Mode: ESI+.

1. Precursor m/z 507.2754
86.0987=3 / 109.0993=3 / 159.1228=3 / 165.0938=4 / 173.1565=4 / 176.9915=35 [C3H7NaO5P+] / 177.9964=3 / 192.0453=8 / 195.0012=100 / 196.0052=3 / 201.1677=3 / 269.0448=13 / 313.2723=76 [C19H37O3+] / 314.2769=19 / 353.2651=4 / 415.2195=11 / 416.2255=3 / 433.2325=6 / 470.3322=3 / 489.2615=10 [C22H43NaO8P+ (loss of H2O)] / 504.3843=6 / 507.2680=30 [C22H45NaO9P+ precursor]
ID: Likely the lipid LPG 16:0 (C22H45O9P, [M+Na]+). Retention time: 7.1 min.

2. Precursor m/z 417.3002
95.0850=5 [C7H11+] / 97.1000=5 [C7H13+] / 106.0495=54 [C3H8NO3+] / 111.1169=6 [C8H15+] / 116.0337=31 [C4H6NO3+] / 121.1009=6 [C9H13+] / 123.1173=6 [C9H15+] / 135.1155=9 [C10H15+] / 143.0455=5 [C5H7N2O3+] / 145.0602=100 [C5H9N2O3+] / 146.0601=7 [C9H8NO+] / 149.1300=6 [C6H17N2O2+] / 161.1311=5 [C12H17+] / 163.0698=11 [C5H11N2O4+] / 219.2127=16 [C16H27+] / 237.2200=72 [C16H29O+] / 238.2251=10 / 238.2491=4 / 266.2477=38 [C17H32NO+] / 312.2470=7 / 381.2775=6 [C21H37N2O4+ (loss of 2 H2O)] / 399.2846=5 [C21H39N2O5+ (loss of H2O)]
ID: Likely formula C21H40N2O6 ([M+H]+, ion C21H41N2O6+). Retention time: 6.6 min.
Chance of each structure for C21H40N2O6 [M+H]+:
  CCCCCCCCCCCCCC(O)CC(=O)NCC(=O)NC(CO)C(=O)O (in silico) 0.15
  CC(C)CCCCCCCCCCC(O)CC(=O)NCC(=O)NC(CO)C(=O)O (in silico) 0.06
  not listed 0.79

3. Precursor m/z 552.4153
151.0740=15 / 152.0810=8 [C7H10N3O+] / 165.0899=84 [C10H13O2+] / 166.0970=7 [C8H12N3O+] / 167.0715=22 [C9H11O3+] / 168.0721=7 / 175.0753=10 [C11H11O2+] / 177.0906=13 [C11H13O2+] / 197.0555=7 / 237.0933=12 [C16H13O2+] / 252.1135=6 [C15H14N3O+] / 301.1825=8 / 425.3304=13 / 442.3618=43 / 443.3636=7 / 457.3076=20 / 480.2133=6 / 516.3860=100 / 517.3236=8 / 517.3860=34 / 518.4027=8 / 534.4007=13 [C34H52N3O2+ (loss of H2O)]
ID: Ion formula probably C34H54N3O3+. Retention time: 6.6 min.

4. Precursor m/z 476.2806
120.9663=7 / 137.0953=4 / 165.0913=41 [C10H13O2+] / 176.9935=5 / 180.1384=5 [C11H18NO+] / 190.9614=6 / 195.0017=25 [C3H9NaO6P+] / 228.9800=10 / 246.9867=4 / 270.9306=4 / 308.9456=12 / 310.9483=3 / 313.2736=59 [C19H37O3+] / 314.2754=8 / 353.2658=8 [C19H38NaO4+] / 364.9658=5 / 415.2211=21 [C19H37NaO6P+ (loss of C2H7NO)] / 433.2329=100 [C19H39NaO7P+ (loss of C2H5N)] / 434.2371=24 / 449.1999=14 / 467.2069=9 / 476.2775=5 [C21H44NNaO7P+ precursor]
ID: A weak lead: LPE 16:0, C21H44NO7P, [M+Na]+. Retention time: 7.0 min.

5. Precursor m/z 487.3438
95.0837=7 [C7H11+] / 107.0858=6 [C8H11+] / 109.0999=4 [C8H13+] / 119.0835=5 / 147.1152=5 [C11H15+] / 161.1352=6 / 173.1318=15 [C13H17+] / 187.1472=23 [C14H19+] / 188.1522=6 / 191.1810=24 [C14H23+] / 192.1839=8 / 215.1786=8 [C16H23+] / 219.1380=18 [C14H19O2+] / 233.1539=32 [C15H21O2+] / 234.1582=7 / 261.1845=12 [C17H25O2+] / 337.2731=7 [C21H37O3+] / 419.1814=7 / 484.3130=8 / 485.3214=10 / 485.3667=10 / 487.3394=100 [C30H47O5+ precursor]
ID: Ion formula probably C30H47O5+. Retention time: 6.5 min.

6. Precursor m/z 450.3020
84.0775=4 / 95.0843=9 [C7H11+] / 98.9866=4 / 137.0954=5 [C9H13O+] / 149.0957=6 [C10H13O+] / 155.0113=17 / 164.0830=6 / 165.0899=46 [C10H13O2+] / 166.0975=4 / 183.1698=4 / 189.1224=10 / 223.0551=5 / 275.1521=14 / 278.2403=5 / 278.2854=100 [C19H36N+] / 279.2885=17 / 280.2877=9 / 296.2943=32 [C19H38NO+] / 297.2994=10 / 313.2754=6 [C19H37O3+] / 348.3244=15 / 376.2654=13
ID: Ion formula probably C22H45NO6P+. This scan alone may not settle the call. Retention time: 6.9 min.

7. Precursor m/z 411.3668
119.0819=3 / 121.0991=6 / 123.0436=5 / 133.0969=3 / 135.0796=3 / 135.1129=3 / 147.1147=5 / 149.0952=80 [C10H13O+] / 150.1006=8 / 159.0809=3 / 161.0938=3 / 173.0897=3 / 174.1038=11 / 175.1106=38 [C12H15O+] / 188.1212=7 / 189.1266=100 [C13H17O+] / 190.1300=17 / 203.1418=21 [C14H19O+] / 204.1451=4 / 215.1434=3 / 217.1616=5 / 266.2776=9
ID: [M+H]+ of C29H46O; a weak lead is CC(C)=CCCC(C)CCCC(C)=CCCC1(C)CCc2cc(C)c(C)c(C)c2O1 or something close to it. Retention time: 7.1 min.
Chance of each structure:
  CC(C)=CCCC(C)CCCC(C)=CCCC1(C)CCc2cc(C)c(C)c(C)c2O1 as [M+H]+ 0.09
  CC(C)=CCCC(C)CCCC(C)CCCC1(C)CCc2c(C)c(O)c(C)c(C)c2O1 as [M+H-H2O]+ 0.06
  CC(C)=CCCC(C)CCCC(C)=CCCC1(C)CCc2c(C)cc(C)c(C)c2O1 as [M+H]+ (in silico) 0.03
  not listed 0.82

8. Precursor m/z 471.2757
98.9820=8 / 109.0992=9 [C8H13+] / 123.1142=5 / 139.0778=7 / 151.0699=6 / 155.0122=20 / 159.1172=8 [C12H15+] / 161.1335=8 [C12H17+] / 171.0909=5 / 173.0226=12 / 173.1233=7 / 175.1434=8 / 189.1727=9 / 191.1088=7 [C12H15O2+] / 201.1663=8 / 243.2310=7 [C15H31O2+] / 253.1803=5 [C15H25O3+] / 299.1863=5 / 299.2563=100 [C18H35O3+] / 300.2600=27 / 435.1667=6 / 453.2784=6
ID: Likely the lipid LPG 15:0 (C21H43O9P, [M+H]+). Retention time: 6.3 min.

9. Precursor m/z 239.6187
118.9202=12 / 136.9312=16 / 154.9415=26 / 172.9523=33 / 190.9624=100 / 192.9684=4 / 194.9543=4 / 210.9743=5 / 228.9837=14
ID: Likely inorganic or metal-containing ion. Retention time: 6.3 min.

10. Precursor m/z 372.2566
95.0838=13 [C7H11+] / 103.0520=12 / 107.0486=17 [C7H7O+] / 107.0863=10 [C8H11+] / 119.0876=10 / 123.0431=100 [C7H7O2+] / 124.0473=10 / 131.0508=40 [C9H7O+] / 137.0235=28 [C7H5O3+] / 147.0784=12 / 149.0581=35 [C9H9O2+] / 157.0657=11 [C11H9O+] / 161.0594=9 [C10H9O2+] / 163.0739=15 [C10H11O2+] / 173.0984=10 / 175.0739=19 [C11H11O2+] / 189.0932=12 / 247.9350=12 / 250.2193=11 [C16H28NO+] / 271.1696=13 [C18H23O2+] / 355.9521=13 / 372.2524=16 [C23H34NO3+ precursor]
ID: Ion formula probably C23H34NO3+. Retention time: 6.6 min.
Chance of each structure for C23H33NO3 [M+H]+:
  CC(C)CNC(=O)C=CCCCCCCCC=Cc1ccc2c(c1)OCO2 0.20
  not listed 0.80

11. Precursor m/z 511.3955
137.1058=100 [C8H13N2+] / 138.1114=7 / 147.1174=6 [C11H15+] / 159.1139=6 [C7H15N2O2+] / 199.1474=5 [C15H19+] / 211.1478=4 [C16H19+] / 213.1631=5 [C16H21+] / 215.1766=5 [C11H23N2O2+] / 227.1770=6 / 229.1580=6 [C16H21O+] / 229.1910=5 [C12H25N2O2+] / 243.1776=5 / 297.2186=6 / 321.2564=19 / 339.2705=22 [C24H35O+] / 340.2724=8 / 457.3575=14 [C32H45N2+ (loss of 3 H2O)] / 475.3678=48 [C32H47N2O+ (loss of 2 H2O)] / 476.3763=18 / 493.3802=19 [C32H49N2O2+ (loss of H2O)] / 494.3822=8 / 511.3901=6 [C32H51N2O3+ precursor]
ID: [M+H]+ of C32H50N2O3; a weak lead is CC(CCC(=O)NCCNc1ccccc1)C1CCC2C3CCC4CC(O)CCC4(C)C3CC(O)C12C or something close to it. Class: Steroids and steroid derivatives. Retention time: 6.2 min.

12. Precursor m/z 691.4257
123.0411=4 / 189.1617=2 / 217.1588=4 / 235.1684=3 / 257.1516=100 / 258.1544=16 / 275.1604=10 [C15H24NaO3+] / 276.1663=2 / 357.2036=70 / 358.2086=13 / 359.2084=2
ID: Ion formula probably C40H60NaO8+. Class: Prenol lipids. Retention time: 7.2 min.

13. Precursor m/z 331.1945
149.0596=10 [C9H9O2+] / 169.1002=7 [C13H13+] / 173.0599=22 [C11H9O2+] / 183.0796=10 [C13H11O+] / 187.0739=8 [C12H11O2+] / 191.1063=29 [C12H15O2+] / 197.0961=29 [C14H13O+] / 200.0823=10 / 203.1057=12 [C13H15O2+] / 205.1227=9 [C13H17O2+] / 215.1061=100 [C14H15O2+] / 216.1093=14 / 217.1220=13 [C14H17O2+] / 225.1271=31 [C16H17O+] / 226.1310=7 / 229.1236=17 [C15H17O2+] / 242.1298=10 / 243.1372=24 [C16H19O2+ (loss of C4H8O2)] / 245.1523=8 [C16H21O2+ (loss of C4H6O2)] / 267.1749=34 [C19H23O+ (loss of CH2O2 + H2O)] / 285.1843=44 [C19H25O2+ (loss of CH2O2)] / 286.1896=8
ID: Tentatively Carnosol, CC(C)c1cc2c(c(O)c1O)C13CCCC(C)(C)C1CC2OC3=O (C20H26O4, [M+H]+). Class: Prenol lipids. Retention time: 6.3 min.
Chance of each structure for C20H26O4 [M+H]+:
  Carnosol, CC(C)c1cc2c(c(O)c1O)C13CCCC(C)(C)C1CC2OC3=O 0.64
  CC(C)c1cc2c(c(O)c1O)C1C3CCC(C)(C)C1CC2OC3=O 0.05
  CC(C)c1cc(O)c2c(c1O)C1CC3C(C)(C)CCCC23C(=O)O1 0.04
  CC(C)C1=CC(=O)C2=C(CCC3C(C)(C)CCCC23C(=O)O)C1=O 0.03
  not listed 0.24

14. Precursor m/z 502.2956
120.9637=14 / 165.0931=11 / 165.1655=7 [C12H21+] / 175.1467=8 / 189.1593=7 / 195.0021=18 [C3H9NaO6P+] / 202.0217=9 [C5H10NNaO4P+] / 203.0215=8 / 264.2679=8 / 321.2085=7 / 337.2744=62 / 338.2766=9 / 339.2851=57 / 340.2921=12 / 441.2378=23 [C21H39NaO6P+ (loss of C2H7NO)] / 442.2344=7 [C20H38NNaO6P+ (loss of C3H8O)] / 459.2477=100 [C21H41NaO7P+ (loss of C2H5N)] / 460.2565=17 / 461.2520=8 / 475.2126=10 / 499.3821=28 / 500.3468=26
ID: A weak lead: LPE 18:1, C23H46NO7P, [M+Na]+. This scan alone may not settle the call. Retention time: 7.3 min.

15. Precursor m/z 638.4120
86.0955=2 / 106.0618=2 / 134.0591=100 [C8H8NO+] / 135.0588=7 / 152.0370=5 / 152.0705=68 [C8H10NO2+] / 153.0755=5 / 154.0706=3 / 161.1309=4 / 180.1006=3 / 185.1316=5 [C14H17+] / 195.1198=3 / 199.1490=3 / 203.1452=4 / 205.0823=2 / 227.1743=2 / 293.1051=3 / 451.3205=4 / 469.3304=3 / 602.0224=4 / 635.4015=6 / 636.3970=8
ID: [M+H]+ of C38H55NO7; a weak lead is CNc1ccccc1C(=O)OC1CC2(C)C(O)CC3(C)C(C(=O)CC4C5(C)CCC(O)C(C)(CO)C5CCC43C)C2CC1(C)C=O or something close to it. Class: Prenol lipids. Retention time: 7.3 min.
Chance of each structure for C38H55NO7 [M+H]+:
  CNc1ccccc1C(=O)OC1CC2(C)C(O)CC3(C)C(C(=O)CC4C5(C)CCC(O)C(C)(CO)C5CCC43C)C2CC1(C)C=O 0.25
  CNc1ccccc1C(=O)OC1CC2(C)C(O)CC3(C)C4(C)CCC5C(C)(CO)C(O)CCC5(C)C4CC4OC43C2CC1(C)C=O 0.18
  not listed 0.57

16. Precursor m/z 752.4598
162.0218=12 [C5H8NO3S+] / 165.0896=25 / 166.0916=3 / 179.0473=46 / 180.0490=3 / 233.0580=16 / 234.0608=3 / 245.0590=3 / 291.0630=2 / 308.0910=100 / 309.0924=14 / 310.0864=5 / 339.2878=3 / 426.3506=2 / 427.3572=9 / 428.3614=2
ID: Likely formula C39H65N3O9S ([M+H]+, ion C39H66N3O9S+). Retention time: 7.3 min.

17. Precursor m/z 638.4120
134.0597=100 [C8H8NO+] / 135.0599=13 / 149.0922=5 / 152.0688=79 [C8H10NO2+] / 153.0791=6 / 161.1359=7 / 175.1471=7 [C13H19+] / 183.1189=10 / 205.1608=10 [C14H21O+] / 216.0795=5 [C16H10N+] / 223.1501=8 [C17H19+] / 230.1607=6 / 231.1383=10 [C15H19O2+] / 237.1034=5 / 338.1758=6 [C21H24NO3+] / 348.3264=6 [C23H42NO+] / 411.3517=7 / 441.3285=5 / 451.3278=11 / 469.3274=20 [C30H45O4+] / 602.0159=8 / 638.4087=8 [C38H56NO7+ precursor]
ID: [M+H]+ of C38H55NO7; a weak lead is CNc1ccccc1C(=O)OC1CC2(C)C(O)CC3(C)C(C(=O)CC4C5(C)CCC(O)C(C)(CO)C5CCC43C)C2CC1(C)C=O or something close to it. Class: Prenol lipids. Retention time: 6.4 min.
Chance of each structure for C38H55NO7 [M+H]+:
  CNc1ccccc1C(=O)OC1CC2(C)C(O)CC3(C)C(C(=O)CC4C5(C)CCC(O)C(C)(CO)C5CCC43C)C2CC1(C)C=O 0.25
  CNc1ccccc1C(=O)OC1CC2(C)C(O)CC3(C)C4(C)CCC5C(C)(CO)C(O)CCC5(C)C4CC4OC43C2CC1(C)C=O 0.18
  not listed 0.57

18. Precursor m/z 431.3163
106.0488=12 [C3H8NO3+] / 107.0853=7 [C8H11+] / 135.1166=8 [C10H15+] / 145.0590=33 [C5H9N2O3+] / 149.0955=100 [C10H13O+] / 150.0977=16 / 161.1338=9 [C12H17+] / 174.1060=7 / 175.1096=25 / 177.0903=7 [C11H13O2+] / 189.1268=54 [C13H17O+] / 189.1602=7 [C9H21N2O2+] / 199.1508=7 / 203.1449=12 [C14H19O+] / 213.1617=7 / 233.2331=7 / 251.2400=9 / 273.2228=8 [C19H29O+] / 280.2590=11 / 397.3129=8 / 415.3209=9 / 429.3081=7
ID: Likely formula C22H42N2O6 ([M+H]+, ion C22H43N2O6+). This scan alone may not settle the call. Retention time: 7.1 min.
Chance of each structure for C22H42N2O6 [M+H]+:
  N-3-hydroxy-13-methyl-hexadecanoyl glycyl-serine, CC(C)CCCCCCCCCCCC(O)CC(=O)NCC(=O)NC(CO)C(=O)O 0.21
  CCCCCCCCCCCCCCC(O)CC(=O)NCC(=O)NC(CO)C(=O)O (in silico) 0.04
  not listed 0.75

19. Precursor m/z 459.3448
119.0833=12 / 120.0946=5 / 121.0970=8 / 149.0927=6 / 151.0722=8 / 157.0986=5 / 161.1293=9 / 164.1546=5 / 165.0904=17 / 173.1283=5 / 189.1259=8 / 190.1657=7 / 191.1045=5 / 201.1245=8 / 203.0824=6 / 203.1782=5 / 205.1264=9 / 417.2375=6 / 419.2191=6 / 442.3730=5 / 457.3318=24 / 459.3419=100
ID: Ion formula probably C29H47O4+. This scan alone may not settle the call. Retention time: 6.4 min.

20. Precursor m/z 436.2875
93.0664=3 / 95.0852=7 [C7H11+] / 98.9837=6 [H4O4P+] / 109.0986=12 / 119.0831=4 / 123.1144=5 / 124.1151=3 / 135.1154=6 [C10H15+] / 145.1037=4 / 147.1143=5 / 155.0083=8 / 159.1145=3 / 161.1361=4 / 182.1885=3 / 187.1464=3 / 255.2073=4 / 264.2658=100 [C18H34N+] / 265.2704=18 / 282.2780=36 [C18H36NO+] / 283.2819=11 / 362.2459=7 [C18H37NO4P+ (loss of C3H6O2)] / 418.2718=5 [C21H41NO5P+ (loss of H2O)]
ID: Ion formula probably C21H43NO6P+. Retention time: 6.5 min.

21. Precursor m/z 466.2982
97.1009=4 / 98.9831=5 [H4O4P+] / 107.0859=2 / 109.0995=3 / 121.1044=4 / 135.1161=4 / 149.1319=4 / 151.0748=14 [C9H11O2+] / 155.0090=3 / 163.1483=3 / 165.0906=2 / 173.0196=3 / 177.1603=2 / 191.1057=5 [C12H15O2+] / 205.1198=2 / 216.0661=3 / 251.2382=3 / 294.2802=22 [C19H36NO+] / 295.2867=5 / 325.2730=100 [C20H37O3+] / 326.2766=20
ID: A weak lead: LPE 17:1, C22H44NO7P, [M+H]+. Retention time: 6.8 min.

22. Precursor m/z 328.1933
103.0535=50 [C8H7+] / 118.0679=4 / 131.0177=5 / 131.0485=100 [C9H7O+] / 132.0501=10 / 135.0374=5 / 152.1046=5 / 158.9796=3 / 161.0597=21 [C10H9O2+] / 162.0652=5 / 185.0596=3 / 185.1111=3 / 190.9570=3 / 227.0838=5 / 227.1135=5 / 271.0858=3
ID: Ion formula C20H26NO3+; adduct and structure open. Class: Benzodioxoles. This scan alone may not settle the call. Retention time: 6.6 min.

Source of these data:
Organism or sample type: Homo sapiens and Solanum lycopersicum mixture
Instrument: maXis
Serum percent: 0
Extract: 70/30 methanol/water, SPE Oasis HLB
Material: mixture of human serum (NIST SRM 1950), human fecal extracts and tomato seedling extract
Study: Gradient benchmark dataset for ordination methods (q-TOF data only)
